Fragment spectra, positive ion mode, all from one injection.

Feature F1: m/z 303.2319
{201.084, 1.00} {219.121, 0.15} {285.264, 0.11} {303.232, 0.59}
The ion is C20H31O2+. This scan alone may not settle the call. Much of the strong signal is not assigned to this ion. Observed at 1338 s.

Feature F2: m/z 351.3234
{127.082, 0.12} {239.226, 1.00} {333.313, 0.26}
Ion formula probably C19H39N6+. This scan alone may not settle the call. Much of the strong signal is not assigned to this ion. Observed at 1339 s.

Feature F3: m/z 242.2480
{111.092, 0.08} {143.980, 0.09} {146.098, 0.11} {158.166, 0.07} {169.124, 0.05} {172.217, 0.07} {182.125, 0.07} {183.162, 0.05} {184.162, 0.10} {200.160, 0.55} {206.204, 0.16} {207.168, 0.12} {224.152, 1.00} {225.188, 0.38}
Ion formula probably C15H32NO+. This scan alone may not settle the call. Observed at 1350 s.

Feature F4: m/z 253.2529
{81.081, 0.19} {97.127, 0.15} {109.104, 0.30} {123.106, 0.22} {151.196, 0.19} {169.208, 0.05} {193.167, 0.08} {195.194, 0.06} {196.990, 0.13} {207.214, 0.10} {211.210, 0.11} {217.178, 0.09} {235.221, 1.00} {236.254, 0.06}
Ion formula probably C17H33O+. This scan alone may not settle the call. Much of the strong signal is not assigned to this ion. Observed at 1355 s.

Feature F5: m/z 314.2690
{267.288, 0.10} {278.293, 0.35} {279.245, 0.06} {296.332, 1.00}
Ion formula probably C18H36NO3+. Much of the strong signal is not assigned to this ion. Observed at 1368 s.

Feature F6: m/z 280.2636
{95.086, 0.25}(C7H11+) {97.101, 0.13}(C7H13+) {109.101, 0.24}(C8H13+) {114.091, 0.12}(C6H12NO+) {121.101, 0.11}(C9H13+) {123.117, 0.18}(C9H15+) {128.107, 0.12}(C7H14NO+) {135.117, 0.11}(C10H15+) {137.132, 0.11}(C10H17+) {142.122, 0.10}(C8H16NO+) {149.132, 0.14}(C11H17+) {151.148, 0.10}(C11H19+) {161.132, 0.10} {163.148, 0.12}(C12H19+) {165.164, 0.11}(C12H21+) {245.226, 0.62}(C18H29+ loss of H2O + NH3) {263.237, 0.86}(C18H31O+ loss of NH3) {280.263, 1.00}(C18H34NO+ precursor)
Tentatively the lipid FA 18:2 amide (C18H33NO, [M+H]+). Observed at 1372 s.

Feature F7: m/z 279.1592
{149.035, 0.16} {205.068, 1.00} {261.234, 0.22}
The ion is C16H23O4+. This scan alone may not settle the call. Much of the strong signal is not assigned to this ion. Observed at 1373 s.

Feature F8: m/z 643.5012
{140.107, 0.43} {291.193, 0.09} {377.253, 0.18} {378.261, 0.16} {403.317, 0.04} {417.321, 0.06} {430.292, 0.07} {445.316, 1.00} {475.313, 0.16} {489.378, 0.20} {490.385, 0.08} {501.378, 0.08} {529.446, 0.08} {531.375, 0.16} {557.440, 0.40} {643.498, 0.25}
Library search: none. Candidate ion formulas, none certain: C34H67N4O7+ (score 0.09, explains 100%). Observed at 1373 s.

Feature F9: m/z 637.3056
{337.024, 0.07} {393.086, 0.15}(C15H23O8P2+) {469.117, 0.04}(C21H27O8P2+) {525.180, 0.37}(C25H35O8P2+) {581.242, 1.00}(C29H43O8P2+ loss of C4H8) {637.305, 0.15}(C33H51O8P2+ precursor)
Ion formula probably C33H51O8P2+. This ion alone may not settle the call. Observed at 1377 s.

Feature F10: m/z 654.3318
{106.890, 0.06} {393.083, 0.06} {413.035, 0.05} {525.175, 0.17} {581.240, 1.00}(C29H43O8P2+ loss of C4H11N) {623.006, 0.04} {637.305, 0.33}(C33H51O8P2+ loss of NH3)
Likely formula C33H50O8P2 ([M+NH4]+, ion C33H54NO8P2+). This scan alone may not settle the call. Observed at 1377 s.
Ranked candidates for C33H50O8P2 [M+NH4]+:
  CC(C)(C)c1ccc(OP2(=O)OCC3(CO2)COP(=O)(Oc2ccc(C(C)(C)C)cc2C(C)(C)C)OC3)c(C(C)(C)C)c1 0.28
  other 0.72

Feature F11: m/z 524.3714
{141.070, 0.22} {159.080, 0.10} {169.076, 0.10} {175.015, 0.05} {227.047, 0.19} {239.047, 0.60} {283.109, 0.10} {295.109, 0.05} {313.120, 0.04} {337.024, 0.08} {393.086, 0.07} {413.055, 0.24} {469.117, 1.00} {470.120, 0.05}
The ion is C26H55NO7P+. Much of the strong signal is not assigned to this ion. Observed at 1379 s.

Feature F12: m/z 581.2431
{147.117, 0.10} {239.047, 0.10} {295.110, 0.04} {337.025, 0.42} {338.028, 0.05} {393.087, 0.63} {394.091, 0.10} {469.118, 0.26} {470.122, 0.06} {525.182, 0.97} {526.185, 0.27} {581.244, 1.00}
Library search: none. No formula scored well. Losses from the precursor: C4H8 to 525.182. Small ions: 147.117 C11H15+. Observed at 1380 s.

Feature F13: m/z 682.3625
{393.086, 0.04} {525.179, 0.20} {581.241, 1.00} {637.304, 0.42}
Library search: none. Candidate ion formulas, none certain: C31H56NO15+ (score 0.29, explains 96%); C35H56NO10S+ (score 0.20, explains 100%). Losses from the precursor: C2H7N to 637.304. Observed at 1391 s.

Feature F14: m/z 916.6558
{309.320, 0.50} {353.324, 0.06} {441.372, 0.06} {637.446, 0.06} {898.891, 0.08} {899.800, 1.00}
Ion formula probably C46H94NO16+. This scan alone may not settle the call. Much of the strong signal is not assigned to this ion. Observed at 1393 s.

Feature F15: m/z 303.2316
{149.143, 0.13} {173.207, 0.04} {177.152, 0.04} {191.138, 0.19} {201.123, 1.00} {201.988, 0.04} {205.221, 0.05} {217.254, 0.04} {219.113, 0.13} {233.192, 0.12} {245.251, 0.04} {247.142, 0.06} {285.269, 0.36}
The ion is C20H31O2+. This scan alone may not settle the call. Much of the strong signal is not assigned to this ion. Observed at 1401 s.

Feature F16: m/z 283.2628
{95.086, 0.04}(C7H11+) {97.101, 0.05}(C7H13+) {107.086, 0.01}(C8H11+) {109.101, 0.03}(C8H13+) {111.117, 0.04}(C8H15+) {121.101, 0.02}(C9H13+) {123.117, 0.03}(C9H15+) {125.132, 0.02}(C9H17+) {127.112, 0.03}(C8H15O+) {129.070, 0.02} {135.117, 0.02}(C10H15+) {149.132, 0.02}(C11H17+) {163.148, 0.02} {183.174, 0.05}(C12H23O+) {227.046, 0.21} {247.241, 0.02}(C18H31+ loss of 2 H2O) {265.253, 0.04}(C18H33O+ loss of H2O) {283.263, 1.00}(C18H35O2+ precursor)
Likely formula C18H34O2 ([M+H]+, ion C18H35O2+). Observed at 1413 s.

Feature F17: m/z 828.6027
{133.086, 0.13}(C6H13O3+) {309.279, 1.00}(C20H37O2+)
[M+NH4]+ of C42H82O14; a weak lead is CCCCCCCCC=CCCCCCCCC(=O)OCCOCCOCCOCCOCCOCCOCCOCCOCCOCCOCCOCCO or something close to it. Observed at 1415 s.
Ranked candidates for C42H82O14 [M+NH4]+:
  CCCCCCCCC=CCCCCCCCC(=O)OCCOCCOCCOCCOCCOCCOCCOCCOCCOCCOCCOCCO 0.30
  CCCCCCCCC=CCCCCCCCC(=O)C(O)COCCOCCOCCOCCOCCOCCOCCOCCOCCOCCOCCO 0.13
  other 0.57

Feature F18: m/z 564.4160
{396.300, 0.03}(C25H38N3O+) {424.296, 0.12}(C26H38N3O2+) {480.357, 0.77}(C30H46N3O2+ loss of C5H8O) {508.353, 0.33}(C31H46N3O3+ loss of C4H8) {564.415, 1.00}(C35H54N3O3+ precursor)
Ion formula probably C35H54N3O3+. Observed at 1421 s.

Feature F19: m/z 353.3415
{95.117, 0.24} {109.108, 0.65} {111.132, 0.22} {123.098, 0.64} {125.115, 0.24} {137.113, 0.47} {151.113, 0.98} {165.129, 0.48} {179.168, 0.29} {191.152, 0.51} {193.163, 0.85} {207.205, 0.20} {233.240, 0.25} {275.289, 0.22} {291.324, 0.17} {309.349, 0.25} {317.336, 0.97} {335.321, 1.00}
The ion is C23H45O2+. This scan alone may not settle the call. Much of the strong signal is not assigned to this ion. Observed at 1423 s.

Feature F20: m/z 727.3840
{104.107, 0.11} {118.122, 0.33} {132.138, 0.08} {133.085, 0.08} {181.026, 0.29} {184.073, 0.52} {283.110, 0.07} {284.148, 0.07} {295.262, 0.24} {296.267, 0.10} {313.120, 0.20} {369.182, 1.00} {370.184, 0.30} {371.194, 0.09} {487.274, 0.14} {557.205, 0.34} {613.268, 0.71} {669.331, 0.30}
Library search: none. No formula scored well. Small ions: 132.138 C7H18NO+, 118.122 C6H16NO+, 104.107 C5H14NO+. Observed at 1431 s.

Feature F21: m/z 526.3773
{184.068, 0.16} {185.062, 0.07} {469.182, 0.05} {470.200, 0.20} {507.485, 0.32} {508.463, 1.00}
Ion formula probably C26H55NO7P+. What was isolated is the M+2 isotope of that ion. Observed at 1436 s.

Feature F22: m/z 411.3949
{95.086, 0.81}(C7H11+) {97.102, 0.27}(C7H13+) {109.101, 0.91}(C8H13+) {111.080, 0.42}(C7H11O+) {111.117, 0.35}(C8H15+) {121.100, 0.30}(C9H13+) {123.117, 0.83}(C9H15+) {135.079, 0.29}(C9H11O+) {137.132, 0.32}(C10H17+) {138.128, 0.34}(C9H16N+) {149.060, 0.57} {149.096, 0.28}(C10H13O+) {169.134, 0.27}(C9H17N2O+) {327.077, 1.00} {355.199, 0.57} {369.124, 0.59} {393.358, 0.35} {393.388, 0.50}
Ion formula probably C25H51N2O2+. This ion alone may not settle the call. Observed at 1436 s.

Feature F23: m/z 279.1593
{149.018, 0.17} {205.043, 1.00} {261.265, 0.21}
The ion is C16H23O4+. This scan alone may not settle the call. Much of the strong signal is not assigned to this ion. Observed at 1438 s.

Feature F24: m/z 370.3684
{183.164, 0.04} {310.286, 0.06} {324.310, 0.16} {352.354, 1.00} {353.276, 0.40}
Ion formula probably C23H48NO2+. Observed at 1440 s.

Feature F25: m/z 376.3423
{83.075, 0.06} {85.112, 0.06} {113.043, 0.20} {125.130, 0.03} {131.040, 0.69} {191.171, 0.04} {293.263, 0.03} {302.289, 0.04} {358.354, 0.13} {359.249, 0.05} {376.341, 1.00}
Ion formula probably C21H46NO4+. This scan alone may not settle the call. Observed at 1444 s.

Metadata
Organism: Homo sapiens
Instrument: LTQ Orbitrap Velos
Study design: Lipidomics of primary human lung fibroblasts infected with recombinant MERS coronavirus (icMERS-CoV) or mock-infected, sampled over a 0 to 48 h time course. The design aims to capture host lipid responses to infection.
Preparation in this study: MPLEx chloroform/methanol extraction of cells, lipid (organic) phase dried; LC-MS/MS lipidomics in positive mode on a C18 HSS T3 column, LTQ Orbitrap Velos.
Treatment: icMERS-CoV infection
Time: 36 h
Material: primary lung fibroblasts
Method: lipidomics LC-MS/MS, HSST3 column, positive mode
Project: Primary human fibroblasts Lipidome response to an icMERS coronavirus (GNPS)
